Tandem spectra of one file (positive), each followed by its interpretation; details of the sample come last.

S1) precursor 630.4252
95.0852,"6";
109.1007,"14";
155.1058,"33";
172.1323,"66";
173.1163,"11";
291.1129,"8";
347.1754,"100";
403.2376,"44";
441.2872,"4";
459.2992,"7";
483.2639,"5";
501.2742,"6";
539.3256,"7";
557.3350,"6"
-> Tentative composition C37H61NO5P+. Eluted at 1400 s.
Fragment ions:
  95.0852 C7H11+
  109.1007 C8H13+
  155.1058 C9H15O2+
  172.1323 C9H18NO2+
  291.1129 C16H20O3P+
  347.1754 C20H28O3P+
  403.2376 C24H36O3P+
  459.2992 C28H44O3P+ (loss of C9H17NO2)
  501.2742 C29H42O5P+ (loss of C8H19N)
  557.3350 C33H50O5P+ (loss of C4H11N)

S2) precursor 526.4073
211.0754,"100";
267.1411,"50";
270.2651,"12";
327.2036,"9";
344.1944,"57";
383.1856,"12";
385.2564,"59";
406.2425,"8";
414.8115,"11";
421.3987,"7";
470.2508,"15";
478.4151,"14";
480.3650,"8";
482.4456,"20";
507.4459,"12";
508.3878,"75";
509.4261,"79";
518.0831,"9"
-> Tentative composition C30H56NO6+. Eluted at 1254 s.

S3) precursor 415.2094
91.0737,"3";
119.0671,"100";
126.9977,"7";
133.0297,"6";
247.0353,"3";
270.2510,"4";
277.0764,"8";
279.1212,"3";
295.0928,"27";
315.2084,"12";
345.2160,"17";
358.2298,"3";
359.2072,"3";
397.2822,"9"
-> Tentative composition C24H31O6+. This scan alone may not settle the call. Much of the strong signal is not assigned to this ion. Eluted at 1396 s.

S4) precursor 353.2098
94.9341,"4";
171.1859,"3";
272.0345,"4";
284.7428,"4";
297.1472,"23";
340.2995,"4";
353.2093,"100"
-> Mass differences fit C4H8 to 297.1472. Ranked ion formulas (unconfirmed): C23H29O3+ 0.08. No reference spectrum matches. Eluted at 1060 s.

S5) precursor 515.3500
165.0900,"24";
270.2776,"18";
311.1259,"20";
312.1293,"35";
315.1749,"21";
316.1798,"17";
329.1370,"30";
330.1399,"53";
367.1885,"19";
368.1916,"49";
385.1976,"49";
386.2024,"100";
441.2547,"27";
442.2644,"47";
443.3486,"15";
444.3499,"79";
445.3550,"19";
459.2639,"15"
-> No formula scored well. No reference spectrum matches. Eluted at 1226 s.

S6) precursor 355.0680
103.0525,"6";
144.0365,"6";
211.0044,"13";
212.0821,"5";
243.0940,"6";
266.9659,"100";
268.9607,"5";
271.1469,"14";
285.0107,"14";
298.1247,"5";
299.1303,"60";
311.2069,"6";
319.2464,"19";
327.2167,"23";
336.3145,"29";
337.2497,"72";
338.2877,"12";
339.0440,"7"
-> Reads as siloxane background ion. This scan alone may not settle the call. Eluted at 1093 s.

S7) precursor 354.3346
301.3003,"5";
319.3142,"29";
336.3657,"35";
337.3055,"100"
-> Tentative composition C22H44NO2+. This scan alone may not settle the call. Eluted at 1261 s.

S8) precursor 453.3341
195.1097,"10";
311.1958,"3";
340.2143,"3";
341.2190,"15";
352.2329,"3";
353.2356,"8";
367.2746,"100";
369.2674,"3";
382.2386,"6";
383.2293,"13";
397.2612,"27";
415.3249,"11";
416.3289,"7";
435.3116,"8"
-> Tentative composition C30H45O3+. This scan alone may not settle the call. Much of the strong signal is not assigned to this ion. Eluted at 1387 s.

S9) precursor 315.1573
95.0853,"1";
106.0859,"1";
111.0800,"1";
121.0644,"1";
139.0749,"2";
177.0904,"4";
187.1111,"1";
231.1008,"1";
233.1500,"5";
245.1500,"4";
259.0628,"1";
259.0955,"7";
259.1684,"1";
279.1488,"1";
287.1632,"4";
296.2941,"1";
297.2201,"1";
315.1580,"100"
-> Tentative composition C19H23O4+. This scan alone may not settle the call. Eluted at 1054 s.
Fragment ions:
  95.0853 C7H11+
  111.0800 C7H11O+
  121.0644 C8H9O+ (loss of C11H14O3)
  139.0749 C8H11O2+ (loss of C11H12O2)
  177.0904 C11H13O2+ (loss of C8H10O2)
  187.1111 C13H15O+ (loss of C6H8O3)
  231.1008 C14H15O3+ (loss of C5H8O)
  259.0955 C15H15O4+ (loss of C4H8)
  259.1684 C17H23O2+ (loss of C2O2)
  287.1632 C18H23O3+ (loss of CO)
  315.1580 C19H23O4+ (precursor)

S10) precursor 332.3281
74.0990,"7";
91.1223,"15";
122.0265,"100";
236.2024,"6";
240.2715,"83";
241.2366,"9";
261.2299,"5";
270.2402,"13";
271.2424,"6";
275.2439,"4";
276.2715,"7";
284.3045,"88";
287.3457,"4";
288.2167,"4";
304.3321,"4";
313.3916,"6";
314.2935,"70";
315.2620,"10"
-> Tentative composition C23H42N+. This scan alone may not settle the call. Eluted at 1224 s.

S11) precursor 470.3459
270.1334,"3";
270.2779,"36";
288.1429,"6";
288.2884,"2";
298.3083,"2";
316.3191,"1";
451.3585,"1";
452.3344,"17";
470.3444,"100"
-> Tentative composition C26H48NO6+. This scan alone may not settle the call. Eluted at 1242 s.
Fragment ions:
  270.1334 C13H20NO5+
  270.2779 C17H36NO+
  288.1429 C13H22NO6+ (loss of C13H26)
  288.2884 C17H38NO2+ (loss of C9H10O4)
  298.3083 C19H40NO+ (loss of C7H8O5)
  452.3344 C26H46NO5+ (loss of H2O)
  470.3444 C26H48NO6+ (precursor)

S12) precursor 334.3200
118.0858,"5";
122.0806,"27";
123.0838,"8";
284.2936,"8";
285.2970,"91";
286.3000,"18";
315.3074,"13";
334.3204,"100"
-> By mass alone: 122.0806 C4H12NO3+, 118.0858 C5H12NO2+. No formula scored well. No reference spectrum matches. Eluted at 1040 s.

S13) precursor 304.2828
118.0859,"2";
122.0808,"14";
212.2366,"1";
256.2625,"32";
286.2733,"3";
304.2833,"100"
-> [M+H]+ of C17H37NO3; a weak lead is N,N-bis(2-hydroxyethyl)tridecan-1-amine oxide, CCCCCCCCCCCCC[N+]([O-])(CCO)CCO or something close to it. Class: Organonitrogen compounds. Eluted at 1219 s.
Fragment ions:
  118.0859 C5H12NO2+ (loss of C12H26O)
  122.0808 C4H12NO3+ (loss of C13H26)
  212.2366 C14H30N+ (loss of C3H8O3)
  256.2625 C16H34NO+ (loss of CH4O2)
  286.2733 C17H36NO2+ (loss of H2O)
  304.2833 C17H38NO3+ (precursor)
Ranked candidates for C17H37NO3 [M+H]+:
  0.39 N,N-bis(2-hydroxyethyl)tridecan-1-amine oxide, CCCCCCCCCCCCC[N+]([O-])(CCO)CCO
  0.61 something else

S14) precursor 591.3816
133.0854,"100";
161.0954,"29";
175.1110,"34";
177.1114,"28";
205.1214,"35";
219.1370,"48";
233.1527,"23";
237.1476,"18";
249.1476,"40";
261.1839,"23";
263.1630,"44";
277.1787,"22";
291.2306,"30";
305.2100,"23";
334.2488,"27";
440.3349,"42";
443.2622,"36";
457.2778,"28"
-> Ranked ion formulas (unconfirmed): C29H55N2O10+ 0.53. The first would be C29H51NO10 as [M+NH4]+. If C29H55N2O10+: assigned ions: 457.2778 C24H41O8+, 443.2622 C23H39O8+, 440.3349 C25H46NO5+, 305.2100 C19H29O3+, 291.2306 C19H31O2+, 277.1787 C17H25O3+, 263.1630 C16H23O3+, 261.1839 C17H25O2+, 249.1476 C15H21O3+, 237.1476 C14H21O3+, 233.1527 C15H21O2+, 219.1370 C14H19O2+, 205.1214 C13H17O2+, 177.1114 C8H17O4+, 175.1110 C12H15O+, 161.0954 C11H13O+, 133.0854 C6H13O3+. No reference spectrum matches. Eluted at 1053 s.

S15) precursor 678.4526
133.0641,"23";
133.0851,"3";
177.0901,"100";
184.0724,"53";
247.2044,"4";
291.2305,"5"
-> Ranked ion formulas (unconfirmed): C38H64NO9+ 0.66. The first would be C38H63NO9 as [M+H]+. If C38H64NO9+: fragment formulas: 291.2305 C19H31O2+, 177.0901 C11H13O2+, 133.0641 C9H9O+. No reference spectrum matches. Eluted at 1263 s.

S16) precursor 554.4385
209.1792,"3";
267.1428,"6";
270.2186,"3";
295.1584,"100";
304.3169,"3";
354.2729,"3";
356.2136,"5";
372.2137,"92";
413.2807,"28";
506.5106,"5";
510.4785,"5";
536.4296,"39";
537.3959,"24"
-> The ion is C32H60NO6+. This scan alone may not settle the call. Eluted at 1258 s.

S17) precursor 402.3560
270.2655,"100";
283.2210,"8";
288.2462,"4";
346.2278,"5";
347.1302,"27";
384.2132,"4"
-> Tentative composition C23H48NO4+. This scan alone may not settle the call. Eluted at 1361 s.

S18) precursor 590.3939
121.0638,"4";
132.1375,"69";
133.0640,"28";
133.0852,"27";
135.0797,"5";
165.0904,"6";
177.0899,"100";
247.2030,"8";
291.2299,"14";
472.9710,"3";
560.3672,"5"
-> By mass alone: 135.0797 C9H11O+, 133.0852 C6H13O3+, 132.1375 C7H18NO+. No formula scored well. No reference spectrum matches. Eluted at 1363 s.

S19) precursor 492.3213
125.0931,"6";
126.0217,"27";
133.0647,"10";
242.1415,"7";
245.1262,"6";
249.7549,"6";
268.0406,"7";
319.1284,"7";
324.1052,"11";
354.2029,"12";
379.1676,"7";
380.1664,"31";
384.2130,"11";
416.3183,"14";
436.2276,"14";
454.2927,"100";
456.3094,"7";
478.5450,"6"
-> Tentative composition C28H47NO4P+. Another ion of the same compound would help confirm this. Much of the strong signal is not assigned to this ion. Eluted at 1360 s.

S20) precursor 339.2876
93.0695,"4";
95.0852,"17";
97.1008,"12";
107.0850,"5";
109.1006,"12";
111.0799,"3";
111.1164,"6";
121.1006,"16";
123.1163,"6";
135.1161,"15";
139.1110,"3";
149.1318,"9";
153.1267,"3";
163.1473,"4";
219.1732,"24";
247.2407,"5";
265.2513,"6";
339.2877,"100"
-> The ion is C21H39O3+. Eluted at 1091 s.
Fragment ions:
  93.0695 C7H9+
  95.0852 C7H11+
  97.1008 C7H13+
  107.0850 C8H11+
  109.1006 C8H13+
  111.0799 C7H11O+
  111.1164 C8H15+
  121.1006 C9H13+
  123.1163 C9H15+
  135.1161 C10H15+
  139.1110 C9H15O+
  149.1318 C11H17+ (loss of C10H22O3)
  153.1267 C10H17O+ (loss of C11H22O2)
  163.1473 C12H19+ (loss of C9H20O3)
  247.2407 C18H31+ (loss of C3H8O3)
  265.2513 C18H33O+ (loss of C3H6O2)
  339.2877 C21H39O3+ (precursor)

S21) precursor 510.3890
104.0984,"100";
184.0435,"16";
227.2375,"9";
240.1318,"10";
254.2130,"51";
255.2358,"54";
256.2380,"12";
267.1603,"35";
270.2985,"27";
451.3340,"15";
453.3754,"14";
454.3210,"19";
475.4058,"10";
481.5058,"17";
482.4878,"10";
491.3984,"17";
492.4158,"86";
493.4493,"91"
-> Tentative composition C26H57NO6P+. Eluted at 1397 s.

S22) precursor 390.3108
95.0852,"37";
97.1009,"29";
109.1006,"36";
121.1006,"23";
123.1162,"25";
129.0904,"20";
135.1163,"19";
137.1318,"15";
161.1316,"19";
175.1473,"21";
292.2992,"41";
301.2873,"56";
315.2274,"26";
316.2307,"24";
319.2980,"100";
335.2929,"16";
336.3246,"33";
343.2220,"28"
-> By mass alone: 161.1316 C12H17+, 137.1318 C10H17+, 135.1163 C10H15+, 129.0904 C7H13O2+, 123.1162 C9H15+, 121.1006 C9H13+, 109.1006 C8H13+, 97.1009 C7H13+, 95.0852 C7H11+. No formula scored well. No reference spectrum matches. Eluted at 1222 s.

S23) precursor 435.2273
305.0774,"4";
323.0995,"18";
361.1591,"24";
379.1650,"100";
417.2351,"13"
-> Mass differences fit C4H8 to 379.1650. Ranked ion formulas (unconfirmed): C24H36O5P+ 0.09. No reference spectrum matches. Eluted at 1213 s.

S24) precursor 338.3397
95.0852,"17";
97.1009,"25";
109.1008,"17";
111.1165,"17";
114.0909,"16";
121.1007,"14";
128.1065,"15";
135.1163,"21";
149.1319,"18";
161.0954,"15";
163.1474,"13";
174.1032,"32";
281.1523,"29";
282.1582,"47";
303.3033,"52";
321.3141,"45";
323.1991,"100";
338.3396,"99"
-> A weak lead: FA 22:1 amide, C22H43NO, [M+H]+. Eluted at 1220 s.
Fragment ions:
  95.0852 C7H11+
  97.1009 C7H13+
  109.1008 C8H13+
  111.1165 C8H15+
  114.0909 C6H12NO+
  121.1007 C9H13+
  128.1065 C7H14NO+
  135.1163 C10H15+
  149.1319 C11H17+ (loss of C11H27NO)
  163.1474 C12H19+ (loss of C10H25NO)
  303.3033 C22H39+ (loss of H2O + NH3)
  321.3141 C22H41O+ (loss of NH3)
  338.3396 C22H44NO+ (precursor)

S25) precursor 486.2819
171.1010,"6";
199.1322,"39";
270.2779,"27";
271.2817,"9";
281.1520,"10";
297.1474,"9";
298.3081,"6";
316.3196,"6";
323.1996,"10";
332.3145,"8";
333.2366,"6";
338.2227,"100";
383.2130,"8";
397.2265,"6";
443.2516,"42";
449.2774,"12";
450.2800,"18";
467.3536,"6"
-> Tentative composition C28H40NO6+. This scan alone may not settle the call. Eluted at 1235 s.
Fragment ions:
  171.1010 C9H15O3+
  199.1322 C11H19O3+
  281.1520 C19H21O2+
  297.1474 C19H21O3+ (loss of C9H19NO3)
  323.1996 C22H27O2+ (loss of C6H13NO4)
  338.2227 C23H30O2+•

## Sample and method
Species: Homo sapiens
Instrument: LTQ Orbitrap Velos
Preparation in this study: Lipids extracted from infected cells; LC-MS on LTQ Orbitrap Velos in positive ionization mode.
Run details: time: 36 h post-infection; material: cells; treatment: icSARS-CoV delta ORF6 mutant infection; dose: MOI 5; method: lipidomics, positive ionization, LTQ Orbitrap Velos; strain: 2B4
Data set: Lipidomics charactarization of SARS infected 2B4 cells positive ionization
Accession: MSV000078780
